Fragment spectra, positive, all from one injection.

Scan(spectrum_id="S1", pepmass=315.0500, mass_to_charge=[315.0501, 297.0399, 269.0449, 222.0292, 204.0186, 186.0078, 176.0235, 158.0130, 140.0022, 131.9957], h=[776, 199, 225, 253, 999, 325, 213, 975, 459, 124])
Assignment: Probably not a sample metabolite as such: calcium adduct ion, CaC10H15N2O7+. Retention time: 3.0 min.

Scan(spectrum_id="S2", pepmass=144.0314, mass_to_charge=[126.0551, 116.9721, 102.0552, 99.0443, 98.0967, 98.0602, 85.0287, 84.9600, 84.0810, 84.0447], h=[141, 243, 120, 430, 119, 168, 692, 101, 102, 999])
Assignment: Unknown. Retention time: 3.1 min.

Scan(spectrum_id="S3", pepmass=353.0723, z="1+", mass_to_charge=[183.0292, 141.0185, 139.0392, 127.0392, 113.0236, 101.0236, 97.0286, 85.0287, 73.0288, 71.0132], h=[172, 156, 231, 333, 100, 159, 999, 638, 269, 915], annotation=["C8H7O5+", "C6H5O4+", "C7H7O3+", "C6H7O3+", "C5H5O3+", "C4H5O3+", "C5H5O2+", "C4H5O2+", "C3H5O2+", "C3H3O2+"])
Assignment: C12H17O12+; most likely C12H16O12 as [M+H]+. No structure assigned. Retention time: 4.6 min.
Candidates, with the chance of each: 0.11 Digalacturonate, O=C(O)C1OC(OC2C(C(=O)O)OC(O)C(O)C2O)C(O)C(O)C1O as [M+H-H2O]+ | 0.09 O=C1OC(CO)C(=O)OC(CO)C(=O)OC(CO)C(=O)OC1CO as [M+H]+ | 0.06 O=CC(O)C(O)C(O)C(O)C(=O)OC(C=O)C(O)C(O)C(O)C(=O)O as [M+H-H2O]+ | 0.04 O=C1OC(CO)(C(=O)C(O)CO)C(=O)OC(CO)C(=O)OC1CO as [M+H]+ | 0.70 something else

Scan(spectrum_id="S4", pepmass=296.0981, z="1+", mass_to_charge=[296.0974, 250.0924, 190.0713, 148.0606, 136.0620, 130.0501, 126.0551, 102.0551, 85.0286, 84.0446], h=[563, 627, 283, 999, 320, 418, 522, 436, 229, 410], annotation=["C10H18NO9+ (precursor)", "C9H16NO7+ loss of CH2O2", "C7H12NO5+", "C5H10NO4+", "", "C5H8NO3+", "C6H8NO2+", "C4H8NO2+", "C4H5O2+", "C4H6NO+"])
Assignment: C10H18NO9+; most likely C10H17NO9 as [M+H]+. No structure assigned. Retention time: 6.1 min.
Candidates for C10H17NO9 [M+H]+, with the chance of each: 0.17 O=C(O)CCC(NCC(O)C(O)C(O)C(=O)O)C(=O)O (in silico) | 0.83 something else

Scan(spectrum_id="S5", pepmass=499.1414, z="1+", mass_to_charge=[499.1423, 323.1091, 270.0611, 225.0874, 208.0608, 162.0552, 130.0501, 97.0286, 84.0447, 81.0338], h=[265, 269, 279, 480, 999, 293, 690, 414, 682, 263], annotation=["C17H27N2O15+ (precursor)", "C11H19N2O9+", "C11H12NO7+", "C10H13N2O4+", "C10H10NO4+", "C9H8NO2+", "C5H8NO3+", "C5H5O2+", "C4H6NO+", "C5H5O+"])
Assignment: C17H27N2O15+; most likely C17H26N2O15 as [M+H]+. No structure assigned. Retention time: 6.1 min.

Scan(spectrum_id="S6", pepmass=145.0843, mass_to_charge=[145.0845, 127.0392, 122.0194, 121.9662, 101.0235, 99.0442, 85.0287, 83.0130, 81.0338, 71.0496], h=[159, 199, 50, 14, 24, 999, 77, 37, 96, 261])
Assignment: Small ions: 99.0442 C5H7O2+, 85.0287 C4H5O2+, 71.0496 C4H7O+. Retention time: 6.7 min.

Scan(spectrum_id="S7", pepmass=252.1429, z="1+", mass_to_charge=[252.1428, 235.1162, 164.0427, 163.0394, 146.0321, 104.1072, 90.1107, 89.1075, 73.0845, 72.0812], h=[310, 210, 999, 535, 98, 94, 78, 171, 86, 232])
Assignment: Ion formula probably C13H19N2O3+. What was isolated is the M+1 isotope of that ion. Retention time: 7.3 min.

Scan(spectrum_id="S8", pepmass=425.1794, z="1+", mass_to_charge=[323.1822, 281.1384, 263.1258, 209.0784, 202.1074, 179.1048, 145.0497, 123.1168, 84.0812, 81.0704], h=[20, 19, 999, 23, 20, 19, 24, 29, 19, 21], annotation=["", "", "C13H20NaO4+", "", "", "", "", "", "", ""])
Assignment: C19H30NaO9+; most likely C19H30O9 as [M+Na]+. No structure assigned. Retention time: 8.8 min.

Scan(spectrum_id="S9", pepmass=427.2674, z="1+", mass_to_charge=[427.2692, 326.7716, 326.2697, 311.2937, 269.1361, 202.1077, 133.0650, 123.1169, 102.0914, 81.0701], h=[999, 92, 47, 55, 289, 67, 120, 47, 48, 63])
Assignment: Small ions: 123.1169 C9H15+, 81.0701 C6H9+. Retention time: 10.6 min.

Scan(spectrum_id="S10", pepmass=436.2828, z="1+", mass_to_charge=[393.2391, 282.2787, 155.0105, 123.0801, 109.1013, 103.1235, 98.9846, 97.1015, 97.0651, 95.0858], h=[339, 422, 999, 111, 130, 153, 157, 116, 117, 297], annotation=["C19H38O6P+ loss of C2H5N", "C18H36NO+", "C3H8O5P+", "C8H11O+", "C8H13+", "", "H4O4P+", "C7H13+", "C6H9O+", "C7H11+"])
Assignment: Tentatively the lipid LPE 16:0 (C21H44NO7P, [M+H-H2O]+). Retention time: 12.8 min.

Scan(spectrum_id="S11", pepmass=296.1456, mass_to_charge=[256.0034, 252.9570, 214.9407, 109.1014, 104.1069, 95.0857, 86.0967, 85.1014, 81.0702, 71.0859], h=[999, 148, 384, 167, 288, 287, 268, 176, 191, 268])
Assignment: Small ions: 109.1014 C8H13+, 104.1069 C5H14NO+, 95.0857 C7H11+, 86.0967 C5H12N+, 85.1014 C6H13+, 81.0702 C6H9+, 71.0859 C5H11+. Possible markers: 104.1069 (choline). Retention time: 12.8 min.

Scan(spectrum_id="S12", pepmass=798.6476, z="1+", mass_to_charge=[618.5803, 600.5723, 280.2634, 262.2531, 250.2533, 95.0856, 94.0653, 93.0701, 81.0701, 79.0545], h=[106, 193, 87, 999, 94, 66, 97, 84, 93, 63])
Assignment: Small ions: 95.0856 C7H11+, 94.0653 C6H8N+, 93.0701 C7H9+, 81.0701 C6H9+, 79.0545 C6H7+. Retention time: 13.5 min.

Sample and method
Study organism: Solanum lycopersicum
MS platform: Q Exactive
Study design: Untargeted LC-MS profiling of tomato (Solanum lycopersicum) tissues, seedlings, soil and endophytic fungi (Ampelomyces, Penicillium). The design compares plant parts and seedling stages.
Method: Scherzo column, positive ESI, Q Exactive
Extract: methanol-water (1:1)
Title: Tomato Endophyte Positive Mode
Repository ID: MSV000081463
